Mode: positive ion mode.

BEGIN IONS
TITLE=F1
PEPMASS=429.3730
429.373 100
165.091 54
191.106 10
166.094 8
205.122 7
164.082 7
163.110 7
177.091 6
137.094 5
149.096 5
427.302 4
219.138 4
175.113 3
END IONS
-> Ion C29H49O2+, likely [M+H]+ of C29H48O2; structure open. Class: Prenol lipids. Retention 581 s.
Structure candidates for C29H48O2 [M+H]+, most likely first: C=C(C)CCCC(C)CCCC(C)CCCC1(C)CCc2c(C)c(O)c(C)c(C)c2O1 (0.30); C=C(C)C(CCC(C)CCCC(C)C)CCC1(C)CCc2c(C)c(O)c(C)c(C)c2O1 (0.03); none of these (0.67)
Annotated peaks: 149.096: C10H13O+; 164.082: C10H12O2+•; 165.091: C10H13O2+; 177.091: C11H13O2+; 191.106: C12H15O2+; 205.122: C13H17O2+; 219.138: C14H19O2+; 429.373: precursor

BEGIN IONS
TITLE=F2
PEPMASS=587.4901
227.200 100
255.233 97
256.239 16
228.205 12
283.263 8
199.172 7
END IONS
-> Ion formula probably C34H67O7+. This scan alone may not settle the call. Retention 579 s.

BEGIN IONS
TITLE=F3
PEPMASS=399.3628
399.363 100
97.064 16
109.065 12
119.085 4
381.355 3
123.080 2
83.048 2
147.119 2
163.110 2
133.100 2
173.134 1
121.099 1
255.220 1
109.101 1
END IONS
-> Ion C28H47O+, likely [M+H]+ of C28H46O; structure open. This scan alone may not settle the call. Retention 577 s.
Structure candidates for C28H46O [M+H]+, most likely first: CCC(C)CCCC(C)C1CCC2C3CCC4=CC(=O)CCC4(C)C3CCC12C (0.19); campest-4-en-3-one, CC(C)C(C)CCC(C)C1CCC2C3CCC4=CC(=O)CCC4(C)C3CCC12C (0.10); CCC(CCCC(C)C)C1CCC2C3CCC4=CC(=O)CCC4(C)C3CCC12C (0.04); CC(C)CCCC(C)C1CCC2C3C(C)CC4=CC(=O)CCC4(C)C3CCC12C (0.03); none of these (0.64)
Annotated peaks: 83.048: C5H7O+; 97.064: C6H9O+; 109.065: C7H9O+; 109.101: C8H13+; 119.085: C9H11+; 123.080: C8H11O+; 133.100: C10H13+; 399.363: precursor

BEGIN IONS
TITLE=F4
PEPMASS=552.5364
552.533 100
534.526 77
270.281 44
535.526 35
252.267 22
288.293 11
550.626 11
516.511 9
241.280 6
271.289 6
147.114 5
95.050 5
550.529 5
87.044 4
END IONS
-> Composition C35H70NO3+; not identified further. This scan alone may not settle the call. Retention 592 s.

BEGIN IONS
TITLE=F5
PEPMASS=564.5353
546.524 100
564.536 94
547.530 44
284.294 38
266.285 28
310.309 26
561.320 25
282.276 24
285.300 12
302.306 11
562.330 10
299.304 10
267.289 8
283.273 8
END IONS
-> Ion C36H70NO3+, likely [M+H]+ of C36H69NO3; structure open. This scan alone may not settle the call. Retention 582 s.
Annotated peaks: 284.294: C18H38NO+; 310.309: C20H40NO+; 546.524: C36H68NO2+ (loss of H2O); 564.536: precursor

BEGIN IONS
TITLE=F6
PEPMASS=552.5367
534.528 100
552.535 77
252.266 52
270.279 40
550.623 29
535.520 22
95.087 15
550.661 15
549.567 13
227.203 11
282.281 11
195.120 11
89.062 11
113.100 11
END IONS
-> Ion formula probably C35H70NO3+. Retention 591 s.

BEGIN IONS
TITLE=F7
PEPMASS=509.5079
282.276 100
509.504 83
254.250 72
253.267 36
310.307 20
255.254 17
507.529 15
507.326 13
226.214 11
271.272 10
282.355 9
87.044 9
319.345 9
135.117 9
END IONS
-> By mass alone: 135.117 C10H15+, 87.044 C4H7O2+. No formula scored well. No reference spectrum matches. Retention 583 s.

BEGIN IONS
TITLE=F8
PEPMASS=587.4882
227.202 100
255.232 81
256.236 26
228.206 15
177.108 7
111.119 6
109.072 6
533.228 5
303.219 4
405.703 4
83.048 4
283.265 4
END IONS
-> Ion formula probably C34H67O7+. This scan alone may not settle the call. Retention 578 s.

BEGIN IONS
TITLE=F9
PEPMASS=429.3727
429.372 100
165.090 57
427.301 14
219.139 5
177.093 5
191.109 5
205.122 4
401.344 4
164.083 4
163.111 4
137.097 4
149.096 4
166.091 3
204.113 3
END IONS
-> Composition C29H49O2+; not identified further. This scan alone may not settle the call. Retention 580 s.
Annotated peaks: 149.096: C10H13O+; 163.111: C11H15O+; 165.090: C10H13O2+; 205.122: C13H17O2+; 429.372: precursor

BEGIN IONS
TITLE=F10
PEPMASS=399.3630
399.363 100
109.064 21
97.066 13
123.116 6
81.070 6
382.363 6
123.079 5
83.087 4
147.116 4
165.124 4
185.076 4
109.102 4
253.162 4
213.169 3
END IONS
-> Ion formula probably C28H47O+. Retention 576 s.

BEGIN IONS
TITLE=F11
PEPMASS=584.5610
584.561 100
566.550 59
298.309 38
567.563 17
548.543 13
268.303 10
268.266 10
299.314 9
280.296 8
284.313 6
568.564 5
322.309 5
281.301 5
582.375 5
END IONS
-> Ion formula probably C36H74NO4+. This scan alone may not settle the call. Retention 592 s.

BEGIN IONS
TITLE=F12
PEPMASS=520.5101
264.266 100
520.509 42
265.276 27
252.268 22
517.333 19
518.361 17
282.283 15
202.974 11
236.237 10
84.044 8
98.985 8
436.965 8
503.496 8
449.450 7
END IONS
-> Ion formula probably C34H66NO2+. Retention 594 s.

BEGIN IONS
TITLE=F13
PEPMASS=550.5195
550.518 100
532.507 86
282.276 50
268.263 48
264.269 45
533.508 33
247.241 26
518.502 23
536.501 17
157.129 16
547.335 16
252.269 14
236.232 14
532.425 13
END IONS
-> Probably Cer 35:2;O2, C35H67NO3, as [M+H]+. Retention 571 s.

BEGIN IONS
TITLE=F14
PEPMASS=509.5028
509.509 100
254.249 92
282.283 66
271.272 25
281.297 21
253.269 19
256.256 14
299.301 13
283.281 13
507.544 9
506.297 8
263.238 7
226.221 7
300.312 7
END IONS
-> No formula scored well. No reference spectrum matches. Retention 580 s.

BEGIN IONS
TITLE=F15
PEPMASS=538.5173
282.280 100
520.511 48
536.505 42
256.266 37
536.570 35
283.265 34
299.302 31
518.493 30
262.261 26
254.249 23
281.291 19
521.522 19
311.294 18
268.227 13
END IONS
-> No formula scored well. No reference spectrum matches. Retention 575 s.

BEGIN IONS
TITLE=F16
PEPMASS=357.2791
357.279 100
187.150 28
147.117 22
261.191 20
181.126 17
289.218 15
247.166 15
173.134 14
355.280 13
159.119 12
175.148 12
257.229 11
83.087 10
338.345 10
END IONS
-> Ion formula probably C24H37O2+. Retention 581 s.

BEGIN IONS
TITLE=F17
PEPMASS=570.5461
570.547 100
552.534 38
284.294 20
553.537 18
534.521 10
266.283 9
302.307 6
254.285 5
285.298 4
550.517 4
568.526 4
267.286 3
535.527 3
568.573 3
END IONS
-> Tentatively the lipid Cer 35:0;O3 (C35H71NO4, [M+H]+). Retention 575 s.
Annotated peaks: 254.285: C17H36N+; 284.294: C18H38NO+; 552.534: C35H70NO3+ (loss of H2O); 570.547: precursor

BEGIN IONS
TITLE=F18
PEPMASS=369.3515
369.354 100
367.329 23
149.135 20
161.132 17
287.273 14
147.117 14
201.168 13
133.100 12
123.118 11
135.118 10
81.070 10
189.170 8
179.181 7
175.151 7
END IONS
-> By mass alone: 161.132 C12H17+. No formula scored well. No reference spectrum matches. Retention 576 s.

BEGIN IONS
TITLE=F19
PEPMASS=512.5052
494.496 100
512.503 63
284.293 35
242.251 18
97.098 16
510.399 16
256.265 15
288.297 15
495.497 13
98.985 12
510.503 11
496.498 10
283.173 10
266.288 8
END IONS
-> Ion formula probably C32H66NO3+. Retention 572 s.

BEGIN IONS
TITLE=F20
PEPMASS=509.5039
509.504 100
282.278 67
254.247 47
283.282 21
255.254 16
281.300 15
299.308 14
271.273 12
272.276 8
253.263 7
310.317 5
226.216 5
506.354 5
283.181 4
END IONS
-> Ion formula probably C32H65N2O2+. This scan alone may not settle the call. Retention 581 s.
Structure candidates for C32H64N2O2 [M+H]+, most likely first: N-[2-(tetradecanoylamino)ethyl]hexadecanamide, CCCCCCCCCCCCCCCC(=O)NCCNC(=O)CCCCCCCCCCCCC (0.11); N-[4-(tetradecanoylamino)butyl]tetradecanamide, CCCCCCCCCCCCCC(=O)NCCCCNC(=O)CCCCCCCCCCCCC (0.03); none of these (0.86)
Annotated peaks: 226.216: C14H28NO+; 253.263: C16H33N2+; 254.247: C16H32NO+; 271.273: C16H35N2O+; 282.278: C18H36NO+; 509.504: precursor

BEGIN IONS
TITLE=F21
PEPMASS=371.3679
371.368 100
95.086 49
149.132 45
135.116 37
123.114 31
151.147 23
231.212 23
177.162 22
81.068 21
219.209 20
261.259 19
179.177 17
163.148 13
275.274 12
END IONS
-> Ion formula probably C27H47+. Retention 594 s.

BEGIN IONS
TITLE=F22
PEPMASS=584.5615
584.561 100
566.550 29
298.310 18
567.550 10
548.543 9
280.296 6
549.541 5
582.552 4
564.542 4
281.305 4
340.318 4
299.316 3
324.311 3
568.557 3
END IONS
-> Composition C36H74NO4+; not identified further. This scan alone may not settle the call. Retention 593 s.

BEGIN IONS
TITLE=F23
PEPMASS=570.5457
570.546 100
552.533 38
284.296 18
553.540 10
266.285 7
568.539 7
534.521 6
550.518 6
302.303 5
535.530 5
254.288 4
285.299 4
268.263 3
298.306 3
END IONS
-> Ion C35H72NO4+, likely [M+H]+ of C35H71NO4; structure open. Retention 574 s.

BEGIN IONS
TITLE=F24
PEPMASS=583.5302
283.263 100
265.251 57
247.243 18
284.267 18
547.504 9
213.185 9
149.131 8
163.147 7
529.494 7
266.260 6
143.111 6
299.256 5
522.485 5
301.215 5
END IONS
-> Composition C36H71O5+; not identified further. This scan alone may not settle the call. Retention 574 s.
Structure candidates for C36H70O5 [M+H]+, most likely first: 12-(12-hydroxyoctadecanoyloxy)octadecanoic acid, CCCCCCC(O)CCCCCCCCCCC(=O)OC(CCCCCC)CCCCCCCCCCC(=O)O (0.08); 2-(2-hexadecanoyloxyethoxy)ethyl hexadecanoate, CCCCCCCCCCCCCCCC(=O)OCCOCCOC(=O)CCCCCCCCCCCCCCC (0.03); none of these (0.89)
Annotated peaks: 213.185: C13H25O2+; 265.251: C18H33O+; 283.263: C18H35O2+

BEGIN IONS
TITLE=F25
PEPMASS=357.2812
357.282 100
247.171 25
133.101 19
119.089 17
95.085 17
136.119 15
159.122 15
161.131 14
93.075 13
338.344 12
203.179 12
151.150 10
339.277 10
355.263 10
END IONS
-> By mass alone: 133.101 C10H13+. No formula scored well. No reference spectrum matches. Retention 580 s.

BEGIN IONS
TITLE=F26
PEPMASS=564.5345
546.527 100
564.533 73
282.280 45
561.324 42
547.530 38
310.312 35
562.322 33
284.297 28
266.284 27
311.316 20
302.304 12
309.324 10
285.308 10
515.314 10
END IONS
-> Ion formula probably C36H70NO3+. Retention 581 s.

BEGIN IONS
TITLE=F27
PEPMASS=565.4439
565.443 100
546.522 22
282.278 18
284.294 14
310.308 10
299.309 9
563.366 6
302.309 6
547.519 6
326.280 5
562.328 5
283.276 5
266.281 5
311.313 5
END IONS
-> Ion formula probably C32H62NaO6+. This ion alone may not settle the call. Retention 584 s.

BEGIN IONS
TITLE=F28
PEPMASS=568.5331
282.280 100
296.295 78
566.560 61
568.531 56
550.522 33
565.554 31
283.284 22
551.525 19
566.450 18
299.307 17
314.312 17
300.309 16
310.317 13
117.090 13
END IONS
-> Precursor loses H2O to 550.522. No formula scored well. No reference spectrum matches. Retention 586 s.

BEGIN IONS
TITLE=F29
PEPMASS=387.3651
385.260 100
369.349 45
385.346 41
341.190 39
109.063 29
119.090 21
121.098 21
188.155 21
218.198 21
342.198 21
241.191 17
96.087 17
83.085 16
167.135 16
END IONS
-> Ion formula probably C24H51OS+. This scan alone may not settle the call. Retention 577 s.

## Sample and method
Species: Homo sapiens
Acquired on: maXis impact HD
Material: stool (fecal swab)
Method: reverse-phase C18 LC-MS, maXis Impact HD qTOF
Extract: 90% ethanol-water
Data set: American Gut Phase 1 - Metabolomics
Keywords: human, stool, fecal, metabolome
Repository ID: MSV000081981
